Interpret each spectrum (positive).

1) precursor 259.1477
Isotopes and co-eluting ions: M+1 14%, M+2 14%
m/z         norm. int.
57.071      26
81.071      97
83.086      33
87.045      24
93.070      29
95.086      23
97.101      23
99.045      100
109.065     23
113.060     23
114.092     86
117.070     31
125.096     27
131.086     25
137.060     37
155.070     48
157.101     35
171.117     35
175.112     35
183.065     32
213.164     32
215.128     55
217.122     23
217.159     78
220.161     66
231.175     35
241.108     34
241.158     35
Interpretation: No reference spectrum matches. Formula candidates: C12H23N2O2S+ (score 0.47, explains 51%). Low-mass fragments fit 171.117 C13H15+, 157.101 C12H13+, 131.086 C10H11+, 125.096 C8H13O+, 117.070 C9H9+, 114.092 C6H12NO+, 113.060 C6H9O2+, 109.065 C7H9O+, 99.045 C5H7O2+, 97.101 C7H13+, 95.086 C7H11+, 93.070 C7H9+, 87.045 C4H7O2+, 83.086 C6H11+, 81.071 C6H9+, 57.071 C4H9+. Observed at 2.0 min. Collision energy 35.

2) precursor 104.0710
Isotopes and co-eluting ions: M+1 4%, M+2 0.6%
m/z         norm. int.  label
57.034      26          C3H5O+ (CH5NO lost)
58.066      14          C3H8N+ (CH2O2 lost)
60.082      5           C3H10N+ (CO2 lost)
85.041      4
85.939      4
86.061      100         C4H8NO+ (H2O lost)
104.071     92          C4H10NO2+ precursor
Interpretation: Likely 3-aminoisobutanoic acid, CC(CN)C(=O)O (C4H9NO2, [M+H]+). Observed at 2.3 min. Collision energy 35.
Possible structures for C4H9NO2 [M+H]+ (probability): 3-aminoisobutanoic acid, CC(CN)C(=O)O, p=80%; not listed, p=20%

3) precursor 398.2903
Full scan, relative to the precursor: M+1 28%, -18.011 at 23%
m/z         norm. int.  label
55.055      10          C4H7+
59.050      14          C3H7O+
59.061      25
67.055      15          C5H7+
69.071      16          C5H9+
79.055      13          C6H7+
81.071      13          C6H9+
89.061      12
91.055      14          C7H7+
93.070      11          C7H9+
95.050      10          C6H7O+
95.087      12          C7H11+
99.045      37          C5H7O2+
105.070     17          C8H9+
114.092     30          C6H12NO+
119.086     15          C9H11+
131.070     11          C6H11O3+
145.102     12          C11H13+
147.117     17          C11H15+
169.101     11          C13H13+
215.817     100
242.764     11
287.113     11
299.200     27
317.212     14          C20H29O3+ (C2H11NO2 lost)
398.291     13          C22H40NO5+ precursor
Interpretation: Ion formula probably C22H40NO5+. Observed at 2.1 min. Collision energy 35.

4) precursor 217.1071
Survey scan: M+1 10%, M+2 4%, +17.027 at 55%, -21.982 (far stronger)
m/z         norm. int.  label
55.055      11          C4H7+
57.071      4
67.055      2
71.050      2
73.029      3
83.050      25          C5H7O+
83.086      4
85.065      3
87.045      3
89.024      3
89.060      13          C4H9O2+
91.055      2
95.050      3
96.053      2
101.060     14          C5H9O2+
111.044     53          C6H7O2+
113.060     3
127.076     7           C7H11O2+ (C3H6O3 lost)
129.055     31          C6H9O3+ (C4H8O2 lost)
133.101     2
142.996     4
144.000     5
155.070     98          C8H11O3+ (C2H6O2 lost)
161.026     4
161.096     2
173.081     83          C8H13O4+ (C2H4O lost)
199.097     8           C10H15O4+ (H2O lost)
217.107     100         C10H17O5+ precursor
Interpretation: Tentatively Lactone G (AA-DEG), O=C1CCCCC(=O)OCCOCCO1 (C10H16O5, [M+H]+). Observed at 2.1 min. Collision energy 35.
Possible structures for C10H16O5 [M+H]+ (probability): Lactone G (AA-DEG), O=C1CCCCC(=O)OCCOCCO1, p=61%; not listed, p=39%

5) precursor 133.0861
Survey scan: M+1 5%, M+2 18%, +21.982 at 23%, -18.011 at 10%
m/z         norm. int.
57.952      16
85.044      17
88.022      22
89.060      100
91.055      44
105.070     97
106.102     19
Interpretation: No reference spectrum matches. Formula: undetermined. Low-mass fragments fit 89.060 C4H9O2+. Observed at 2.1 min. Collision energy 35.

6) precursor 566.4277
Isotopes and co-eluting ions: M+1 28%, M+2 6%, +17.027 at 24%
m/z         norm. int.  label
69.071      4           C5H9+
79.055      1
96.081      12          C6H10N+
97.065      1
113.108     6           C6H13N2+
114.092     41          C6H12NO+
115.076     1
132.102     1
208.181     2           C12H22N3+
209.165     27          C12H21N2O+
210.149     1
226.192     6           C12H24N3O+
226.870     1
227.175     3           C12H23N2O2+
228.160     8           C12H22NO3+
321.265     1
322.249     14
339.275     3
340.259     2
341.244     3           C18H33N2O4+
434.349     2
435.333     12          C24H43N4O3+
452.360     1
453.344     4           C24H45N4O4+
495.799     1
548.370     1
548.417     21          C30H54N5O4+ (H2O lost)
566.428     100         C30H56N5O5+ precursor
Interpretation: Tentatively O=C1CCCCCNC(=O)CCCCCNC(=O)CCCCCNC(=O)CCCCCNC(=O)CCCCCN1 (C30H55N5O5, [M+H]+). Observed at 2.3 min. Collision energy 35.
Possible structures for C30H55N5O5 [M+H]+ (probability): O=C1CCCCCNC(=O)CCCCCNC(=O)CCCCCNC(=O)CCCCCNC(=O)CCCCCN1, p=58%; not listed, p=42%

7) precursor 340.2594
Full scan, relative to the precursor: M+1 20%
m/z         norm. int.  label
55.055      1
69.071      6           C5H9+
71.086      1
79.055      2
83.086      1
96.081      28          C6H10N+
97.065      2
99.045      4           C5H7O2+
100.048     2
100.113     1
113.108     15          C6H13N2+
114.092     39          C6H12NO+
115.076     1
173.081     1
208.182     1
209.165     38          C12H21N2O+
210.113     2
220.106     1
226.192     5           C12H24N3O+
227.176     17          C12H23N2O2+
228.159     2
277.199     1
322.249     62          C18H32N3O2+ (H2O lost)
331.254     1
340.260     100         C18H34N3O3+ precursor
Interpretation: Likely O=C1CCCCCNC(=O)CCCCCNC(=O)CCCCCN1 (C18H33N3O3, [M+H]+). Observed at 2.3 min. Collision energy 35.
Possible structures for C18H33N3O3 [M+H]+ (probability): O=C1CCCCCNC(=O)CCCCCNC(=O)CCCCCN1, p=75%; not listed, p=25%

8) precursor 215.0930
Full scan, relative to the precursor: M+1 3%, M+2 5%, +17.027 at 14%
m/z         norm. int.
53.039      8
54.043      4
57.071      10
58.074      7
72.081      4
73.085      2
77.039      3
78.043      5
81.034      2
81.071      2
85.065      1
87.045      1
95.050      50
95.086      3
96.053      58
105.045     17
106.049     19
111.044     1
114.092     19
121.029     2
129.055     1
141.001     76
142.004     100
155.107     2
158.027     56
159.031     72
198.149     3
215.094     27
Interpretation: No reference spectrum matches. Formula: undetermined. Losses from the precursor: C4H8 to 159.031. Low-mass fragments fit 114.092 C6H12NO+, 105.045 C6H5N2+, 95.050 C6H7O+. Observed at 2.3 min. Collision energy 35.

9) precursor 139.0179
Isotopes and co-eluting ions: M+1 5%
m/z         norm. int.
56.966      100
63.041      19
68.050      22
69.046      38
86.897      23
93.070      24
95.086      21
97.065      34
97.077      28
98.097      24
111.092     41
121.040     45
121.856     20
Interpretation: Reads as calcium adduct ion (CaC4H7N2O+). This scan alone may not settle the call. Observed at 2.3 min. Collision energy 35.

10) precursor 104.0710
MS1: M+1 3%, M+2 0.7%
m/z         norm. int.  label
53.017      4
57.034      26          C3H5O+ (CH5NO lost)
58.066      9           C3H8N+ (CH2O2 lost)
60.082      4           C3H10N+ (CO2 lost)
72.044      4           C3H6NO+ (CH4O lost)
86.061      96          C4H8NO+ (H2O lost)
88.014      6
104.071     100         C4H10NO2+ precursor
Interpretation: Likely 3-aminoisobutanoic acid, CC(CN)C(=O)O (C4H9NO2, [M+H]+). Observed at 2.2 min. Collision energy 35.
Possible structures for C4H9NO2 [M+H]+ (probability): 3-aminoisobutanoic acid, CC(CN)C(=O)O, p=80%; not listed, p=20%

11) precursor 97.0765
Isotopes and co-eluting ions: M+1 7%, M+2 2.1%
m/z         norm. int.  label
56.050      3           C3H6N+ (C2H3N lost)
69.045      1           C3H5N2+ (C2H4 lost)
69.070      1
70.066      1           C4H8N+ (HCN lost)
79.055      1
97.077      100         C5H9N2+ precursor
Interpretation: Ion formula probably C5H9N2+. Observed at 2.1 min. Collision energy 35.

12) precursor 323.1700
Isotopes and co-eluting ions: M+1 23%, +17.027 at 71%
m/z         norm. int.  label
55.055      2
59.050      5           C3H7O+
69.034      1
81.071      2
83.050      6           C5H7O+
85.065      3
87.045      2
89.060      7           C4H9O2+ from *CCOCCO
93.070      2
95.086      2
99.045      5           C5H7O2+
101.060     7           C5H9O2+
109.065     2
111.044     24          C6H7O2+
113.060     3
125.912     1
127.076     3
129.055     11          C6H9O3+
131.071     3
133.101     2
155.070     39          C8H11O3+
173.081     44          C8H13O4+
184.882     1
199.097     6
217.107     100         C10H17O5+ from *C(=O)CCCCC(=O)OCCOCCO
261.134     7           C12H21O6+ from *CCOC(=O)CCCCC(=O)OCCOCCO
288.116     2
323.168     3           C14H27O8+ precursor
Interpretation: Likely bis[2-(2-hydroxyethoxy)ethyl] hexanedioate, O=C(CCCCC(=O)OCCOCCO)OCCOCCO (C14H26O8, [M+H]+). Class: Fatty Acyls. Observed at 2.0 min. Collision energy 35.
Possible structures for C14H26O8 [M+H]+ (probability): bis[2-(2-hydroxyethoxy)ethyl] hexanedioate, O=C(CCCCC(=O)OCCOCCO)OCCOCCO, p=72%; not listed, p=28%

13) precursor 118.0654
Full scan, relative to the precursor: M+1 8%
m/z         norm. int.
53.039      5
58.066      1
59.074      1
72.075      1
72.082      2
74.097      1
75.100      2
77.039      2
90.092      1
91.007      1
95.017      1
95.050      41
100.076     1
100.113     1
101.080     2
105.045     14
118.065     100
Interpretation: Ion formula probably C8H8N+. Observed at 2.2 min. Collision energy 35.

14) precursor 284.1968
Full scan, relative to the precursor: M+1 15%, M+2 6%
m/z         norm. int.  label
59.050      24          C3H7O+
59.061      9           C2H7N2+
73.029      10          C3H5O2+
86.097      16          C5H12N+
87.045      13          C4H7O2+
89.060      33
96.081      16          C6H10N+
99.045      12          C5H7O2+
103.040     17          C4H7O3+
103.076     15          C5H11O2+
113.108     8           C6H13N2+
114.092     100         C6H12NO+
115.095     9
117.055     27          C5H9O3+
127.947     9
133.050     18
133.086     14
134.053     19
147.102     11          C7H15O3+
193.134     28          C11H17N2O+ (C3H9NO2 lost)
195.124     9
209.165     8           C12H21N2O+ (C2H5NO2 lost)
219.140     21
219.153     13
221.129     12          C12H17N2O2+ (C2H9NO lost)
239.138     68
239.150     23
267.145     16
Interpretation: Ion formula probably C14H26N3O3+. This scan alone may not settle the call. Observed at 2.4 min. Collision energy 35.

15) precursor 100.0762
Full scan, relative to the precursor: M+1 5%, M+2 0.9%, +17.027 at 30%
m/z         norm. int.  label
55.055      2           C4H7+ (CH3NO lost)
56.050      2           C3H6N+ (C2H4O lost)
57.071      1           C4H9+ (HNCO lost)
58.030      2           C2H4NO+ (C3H6 lost)
69.034      2           C4H5O+ (CH5N lost)
72.045      2           C3H6NO+ (C2H4 lost)
72.081      1           C4H10N+ (CO lost)
82.066      3           C5H8N+ (H2O lost)
83.050      3           C5H7O+ (NH3 lost)
83.086      1
100.076     100         C5H10NO+ precursor
Interpretation: Ion C5H10NO+, likely [M+H]+ of C5H9NO; structure open. Observed at 2.4 min. Collision energy 35.

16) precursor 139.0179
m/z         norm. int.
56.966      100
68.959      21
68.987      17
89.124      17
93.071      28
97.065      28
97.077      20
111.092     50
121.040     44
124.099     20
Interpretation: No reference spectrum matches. Formula: undetermined. Observed at 2.1 min. Collision energy 35.

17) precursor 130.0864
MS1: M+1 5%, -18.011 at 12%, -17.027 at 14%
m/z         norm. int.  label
57.071      56          C4H9+ (C2H3NO2 lost)
59.053      10
72.085      9
74.097      100         C4H12N+ (C2O2 lost)
88.076      23          C4H10NO+ (C2H2O lost)
112.076     16          C6H10NO+ (H2O lost)
115.054     11
127.960     10
130.086     52          C6H12NO2+ precursor
Interpretation: Ion C6H12NO2+, likely [M+H]+ of C6H11NO2; structure open. Observed at 2.1 min. Collision energy 35.
Possible structures for C6H11NO2 [M+H]+ (probability): 2-iminohexanoic acid, CCCCC(=N)C(=O)O, p=7%; 2-imino-3-methylpentanoic acid, CCC(C)C(=N)C(=O)O, p=7%; N-(2-methylpropyl)-2-oxoacetamide, CC(C)CNC(=O)C=O, p=6%; not listed, p=80%

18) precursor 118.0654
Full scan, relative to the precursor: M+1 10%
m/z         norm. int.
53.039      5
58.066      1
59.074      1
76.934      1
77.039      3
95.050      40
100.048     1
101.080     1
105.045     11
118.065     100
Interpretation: Ion formula probably C8H8N+. Observed at 2.0 min. Collision energy 35.

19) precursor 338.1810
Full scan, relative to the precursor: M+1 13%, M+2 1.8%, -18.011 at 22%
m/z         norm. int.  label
55.019      4
55.055      1
57.071      3
69.071      5           C5H9+
71.086      3
73.029      1
81.071      2
83.086      5           C6H11+
85.102      1
95.086      2
97.065      1
97.102      4
99.045      100         C5H7O2+
100.076     1
109.102     2
111.117     2
114.092     1
121.101     1
135.117     2
143.070     3
149.132     1
303.305     2
321.154     2
321.315     3
Interpretation: Tentatively C=CC(=O)OCCOCCOCCOCCOCCC(=O)O (C14H24O8, [M+NH4]+). Observed at 2.1 min. Collision energy 35.
Possible structures for C14H24O8 [M+NH4]+ (probability): C=CC(=O)OCCOCCOCCOCCOCCC(=O)O, p=66%; C=C1C(=O)OCCOCCOCCOCCOCCOC1O (in silico), p=3%; not listed, p=31%

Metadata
Mass spectrometer: Q Exactive
Study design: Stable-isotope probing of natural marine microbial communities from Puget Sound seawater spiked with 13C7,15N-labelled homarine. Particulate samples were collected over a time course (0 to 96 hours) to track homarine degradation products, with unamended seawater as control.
Method: HILIC positive mode DDA
Run type: pooled QC
Sample: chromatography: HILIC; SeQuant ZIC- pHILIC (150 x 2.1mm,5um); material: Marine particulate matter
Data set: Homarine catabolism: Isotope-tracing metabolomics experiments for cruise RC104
